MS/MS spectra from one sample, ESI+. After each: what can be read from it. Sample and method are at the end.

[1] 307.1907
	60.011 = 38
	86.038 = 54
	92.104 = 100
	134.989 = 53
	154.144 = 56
Best ion formula, uncertain: C18H27O4+. A better scan would help confirm this. Much of the strong signal is not assigned to this ion. The spectrum may be mixed. Observed at 4.5 min. Energy setting: 30.

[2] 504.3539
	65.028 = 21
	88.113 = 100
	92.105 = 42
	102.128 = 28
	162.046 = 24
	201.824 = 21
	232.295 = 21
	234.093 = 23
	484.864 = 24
By mass alone: 102.128 C6H16N+, 88.113 C5H14N+. No confident formula. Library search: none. The spectrum may be mixed. Observed at 4.5 min. Energy setting: 30.

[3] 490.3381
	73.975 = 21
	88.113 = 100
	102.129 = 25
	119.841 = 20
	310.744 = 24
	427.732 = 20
By mass alone: 102.129 C6H16N+, 88.113 C5H14N+. Tentative formulas, best first: C25H48NO8+, score 0.19. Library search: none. The spectrum may be mixed. Observed at 4.5 min. Energy setting: 30.

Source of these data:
Species: Homo sapiens
Instrument: Thermo Q Exactive Orbitrap
Material: melanoma cells
Method: positive ion mode, C18 reversed phase
Strain: A375
Extract: methanol
Sample: chromatography: Reversed phase; Phenomenex Kinetex C18 (30 x 2.1mm,1.7 um)
Study: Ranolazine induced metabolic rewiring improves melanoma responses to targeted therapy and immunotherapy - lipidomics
